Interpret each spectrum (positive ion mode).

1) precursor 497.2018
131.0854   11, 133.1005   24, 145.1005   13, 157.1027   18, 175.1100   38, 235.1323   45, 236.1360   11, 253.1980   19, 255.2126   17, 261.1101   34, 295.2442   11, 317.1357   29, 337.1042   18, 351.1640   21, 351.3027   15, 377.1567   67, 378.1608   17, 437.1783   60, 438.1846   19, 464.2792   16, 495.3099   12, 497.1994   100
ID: Best ion formula, uncertain: C22H34NaO11+. A better scan would help confirm this. Observed at 294 s.
Peak assignments: 497.1994 C22H34NaO11+ (precursor) | 437.1783 C20H30NaO9+ (C2H4O2 lost) | 317.1357 C16H22NaO5+ | 255.2126 C19H27+ | 253.1980 C19H25+ | 175.1100 C10H16NaO+ | 157.1027 C12H13+ | 131.0854 C10H11+

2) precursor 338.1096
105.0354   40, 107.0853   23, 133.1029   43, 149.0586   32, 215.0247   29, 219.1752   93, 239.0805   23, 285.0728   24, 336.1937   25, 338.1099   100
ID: Best ion formula, uncertain: C18H18NaO5+. What was isolated is the M+1 isotope of that ion. Observed at 283 s.

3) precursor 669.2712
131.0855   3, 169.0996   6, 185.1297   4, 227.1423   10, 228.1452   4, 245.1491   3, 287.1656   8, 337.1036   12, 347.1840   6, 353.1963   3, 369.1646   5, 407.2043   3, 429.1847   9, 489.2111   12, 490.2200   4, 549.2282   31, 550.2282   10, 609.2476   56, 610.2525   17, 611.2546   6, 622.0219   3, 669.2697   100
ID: Ion C30H46NaO15+, likely [M+Na]+ of C30H46O15; structure open. A better scan would help confirm this. Observed at 324 s.
Peak assignments: 669.2697 C30H46NaO15+ (precursor) | 609.2476 C28H42NaO13+ (C2H4O2 lost) | 489.2111 C24H34NaO9+ | 429.1847 C22H30NaO7+ | 369.1646 C20H26NaO5+ | 287.1656 C18H23O3+ | 245.1491 C14H22NaO2+ | 131.0855 C10H11+

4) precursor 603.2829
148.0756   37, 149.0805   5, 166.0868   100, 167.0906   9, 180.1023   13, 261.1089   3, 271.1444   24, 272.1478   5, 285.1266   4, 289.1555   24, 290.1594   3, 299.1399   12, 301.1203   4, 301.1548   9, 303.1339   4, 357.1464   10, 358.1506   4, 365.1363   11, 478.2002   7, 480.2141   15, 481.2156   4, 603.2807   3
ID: Ion C33H39N4O7+, likely [M+H]+ of C33H38N4O7; structure open. Class: Tetrapyrroles and derivatives. A better scan would help confirm this. Observed at 287 s.
Peak assignments: 603.2807 C33H39N4O7+ (precursor) | 301.1548 C17H21N2O3+ | 299.1399 C17H19N2O3+ | 289.1555 C16H21N2O3+ | 271.1444 C16H19N2O2+ | 180.1023 C10H14NO2+ | 166.0868 C9H12NO2+ | 148.0756 C9H10NO+

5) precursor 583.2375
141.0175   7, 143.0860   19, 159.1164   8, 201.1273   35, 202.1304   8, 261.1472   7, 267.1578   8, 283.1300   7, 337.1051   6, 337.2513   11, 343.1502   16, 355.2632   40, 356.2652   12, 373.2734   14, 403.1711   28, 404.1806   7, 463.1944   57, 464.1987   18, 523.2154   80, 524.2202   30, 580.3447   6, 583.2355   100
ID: Best ion formula, uncertain: C26H40NaO13+. A better scan would help confirm this. Observed at 304 s.
Peak assignments: 583.2355 C26H40NaO13+ (precursor) | 523.2154 C24H36NaO11+ (C2H4O2 lost) | 403.1711 C20H28NaO7+ | 343.1502 C18H24NaO5+ | 283.1300 C16H20NaO3+ | 159.1164 C12H15+ | 143.0860 C11H11+

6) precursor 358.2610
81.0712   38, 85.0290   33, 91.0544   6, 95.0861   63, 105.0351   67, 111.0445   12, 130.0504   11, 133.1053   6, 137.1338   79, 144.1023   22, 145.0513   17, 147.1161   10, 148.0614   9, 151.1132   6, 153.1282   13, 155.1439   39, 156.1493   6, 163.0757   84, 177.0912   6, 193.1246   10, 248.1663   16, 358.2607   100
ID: Ion C19H36NO5+, likely [M+H]+ of C19H35NO5; structure open. Observed at 281 s.
Peak assignments: 358.2607 C19H36NO5+ (precursor) | 193.1246 C12H17O2+ | 177.0912 C11H13O2+ | 163.0757 C10H11O2+ | 155.1439 C10H19O+ | 153.1282 C10H17O+ | 151.1132 C10H15O+ | 148.0614 C5H10NO4+ | 147.1161 C11H15+ | 145.0513 C6H9O4+ | 144.1023 C7H14NO2+ | 137.1338 C10H17+ | 130.0504 C5H8NO3+ | 111.0445 C6H7O2+ | 105.0351 C7H5O+ | 95.0861 C7H11+ | 91.0544 C7H7+ | 85.0290 C4H5O2+ | 81.0712 C6H9+

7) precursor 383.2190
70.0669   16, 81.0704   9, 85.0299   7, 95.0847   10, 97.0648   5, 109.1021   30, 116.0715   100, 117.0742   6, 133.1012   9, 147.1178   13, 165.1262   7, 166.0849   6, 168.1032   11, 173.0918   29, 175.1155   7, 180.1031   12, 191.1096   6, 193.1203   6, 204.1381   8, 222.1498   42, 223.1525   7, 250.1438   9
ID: Ion C19H31N2O6+, likely [M+H]+ of C19H30N2O6; structure open. A better scan would help confirm this. Observed at 288 s.
Peak assignments: 250.1438 C14H20NO3+ | 222.1498 C13H20NO2+ | 204.1381 C13H18NO+ | 193.1203 C7H17N2O4+ | 180.1031 C10H14NO2+ | 173.0918 C7H13N2O3+ | 168.1032 C9H14NO2+ | 166.0849 C9H12NO2+ | 165.1262 C11H17O+ | 147.1178 C11H15+ | 133.1012 C10H13+ | 116.0715 C5H10NO2+ | 109.1021 C8H13+ | 97.0648 C6H9O+ | 95.0847 C7H11+ | 85.0299 C4H5O2+ | 81.0704 C6H9+ | 70.0669 C4H8N+

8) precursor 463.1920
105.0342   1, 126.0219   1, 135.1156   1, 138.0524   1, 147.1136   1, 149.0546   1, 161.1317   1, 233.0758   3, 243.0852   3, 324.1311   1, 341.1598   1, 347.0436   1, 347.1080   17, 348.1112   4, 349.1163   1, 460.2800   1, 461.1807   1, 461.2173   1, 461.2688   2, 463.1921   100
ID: Best ion formula, uncertain: C22H32NaO9+. Observed at 323 s.
Peak assignments: 463.1921 C22H32NaO9+ (precursor) | 347.1080 C16H20NaO7+ | 105.0342 C7H5O+

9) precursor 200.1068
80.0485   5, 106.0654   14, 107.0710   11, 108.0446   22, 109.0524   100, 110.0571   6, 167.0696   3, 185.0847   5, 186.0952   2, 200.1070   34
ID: [M+H]+ of C13H13NO; a weak lead is 3-(4-methylanilino)phenol, Cc1ccc(Nc2cccc(O)c2)cc1 or something close to it. Observed at 305 s.
Peak assignments: 200.1070 C13H14NO+ (precursor) | 108.0446 C6H6NO+ (C7H8 lost) | 106.0654 C7H8N+ (C6H6O lost) | 80.0485 C5H6N+

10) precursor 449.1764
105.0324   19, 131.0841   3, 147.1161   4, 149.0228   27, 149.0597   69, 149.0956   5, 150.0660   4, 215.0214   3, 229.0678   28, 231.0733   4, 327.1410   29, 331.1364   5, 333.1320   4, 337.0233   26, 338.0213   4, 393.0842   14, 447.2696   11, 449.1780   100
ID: Best ion formula, uncertain: C21H30NaO9+. A better scan would help confirm this. Observed at 312 s.
Peak assignments: 449.1780 C21H30NaO9+ (precursor) | 229.0678 C8H14NaO6+ | 149.0597 C9H9O2+

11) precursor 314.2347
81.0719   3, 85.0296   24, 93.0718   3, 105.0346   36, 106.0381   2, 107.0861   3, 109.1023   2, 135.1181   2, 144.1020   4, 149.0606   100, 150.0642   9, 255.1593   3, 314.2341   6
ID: Best ion formula, uncertain: C17H32NO4+. A better scan would help confirm this. Observed at 282 s.
Peak assignments: 314.2341 C17H32NO4+ (precursor) | 149.0606 C9H9O2+ | 144.1020 C7H14NO2+ | 105.0346 C7H5O+ | 85.0296 C4H5O2+

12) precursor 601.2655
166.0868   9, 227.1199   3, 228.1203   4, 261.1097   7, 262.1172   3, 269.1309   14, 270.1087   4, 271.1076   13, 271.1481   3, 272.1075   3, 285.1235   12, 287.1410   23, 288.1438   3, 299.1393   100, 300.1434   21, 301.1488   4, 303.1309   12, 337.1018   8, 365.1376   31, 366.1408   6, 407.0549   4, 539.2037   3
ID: Ion C33H37N4O7+, likely [M+H]+ of C33H36N4O7; structure open. Class: Tetrapyrroles and derivatives. Observed at 298 s.
Candidates for C33H36N4O7 [M+H]+, with the chance of each: C=CC1=C(C)C(=Cc2[nH]c(Cc3[nH]c(C=C4NC(=O)C(C)=C4C=C)c(C)c3CCC(=O)O)c(CCC(=O)O)c2C)[NH+]([O-])C1=O, p=10% | C=CC1=C(C)C(=Cc2[nH]c(Cc3[nH]c(C=C4NC(=O)C(C)=C4C4CO4)c(C)c3CCC(=O)O)c(CCC(=O)O)c2C)NC1=O (in silico), p=7% | C=CC1=C(C)C(=O)NC1=Cc1[nH]c(Cc2[nH]c(C=C3NC(=O)C(C4CO4)=C3C)c(C)c2CCC(=O)O)c(CCC(=O)O)c1C (in silico), p=3% | not listed, p=80%
Peak assignments: 337.1018 C15H17N2O7+ | 303.1309 C11H19N4O6+ | 299.1393 C17H19N2O3+ | 285.1235 C16H17N2O3+ | 271.1076 C15H15N2O3+ | 270.1087 C11H16N3O5+ | 166.0868 C9H12NO2+

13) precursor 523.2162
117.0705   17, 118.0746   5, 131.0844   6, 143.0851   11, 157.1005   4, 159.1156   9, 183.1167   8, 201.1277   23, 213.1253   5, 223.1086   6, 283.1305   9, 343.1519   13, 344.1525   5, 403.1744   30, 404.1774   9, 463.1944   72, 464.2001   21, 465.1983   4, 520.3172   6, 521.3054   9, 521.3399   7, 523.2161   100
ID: Best ion formula, uncertain: C24H36NaO11+. A better scan would help confirm this. Observed at 301 s.
Peak assignments: 523.2161 C24H36NaO11+ (precursor) | 463.1944 C22H32NaO9+ (C2H4O2 lost) | 343.1519 C18H24NaO5+ | 223.1086 C14H16NaO+ | 213.1253 C13H18NaO+ | 201.1277 C14H17O+ | 183.1167 C14H15+ | 143.0851 C11H11+ | 117.0705 C9H9+

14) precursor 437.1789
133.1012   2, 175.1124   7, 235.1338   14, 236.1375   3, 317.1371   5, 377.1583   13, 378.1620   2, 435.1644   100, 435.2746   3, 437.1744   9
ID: Ion C20H30NaO9+, likely [M+Na]+ of C20H30O9; structure open. Observed at 287 s.

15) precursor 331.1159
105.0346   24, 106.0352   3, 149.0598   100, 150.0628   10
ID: Ion C16H20NaO6+, likely [M+Na]+ of C16H20O6; structure open. Observed at 291 s.
Candidates for C16H20O6 [M+Na]+, with the chance of each: 2-[2-(2-prop-2-enoyloxyethoxy)ethoxy]ethyl benzoate, C=CC(=O)OCCOCCOCCOC(=O)c1ccccc1, p=9% | CCOC(=O)CC1(C2(c3ccccc3)OCCO2)OCCO1, p=8% | not listed, p=83%
Peak assignments: 149.0598 C9H9O2+ | 105.0346 C7H5O+

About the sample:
Organism: Homo sapiens
MS platform: maXis
Preparation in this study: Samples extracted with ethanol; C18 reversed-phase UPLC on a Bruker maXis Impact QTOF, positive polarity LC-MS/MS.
Clinical group: healthy late preterm infant
Method: C18 RP-UPLC maXis Impact positive mode
Material: feces
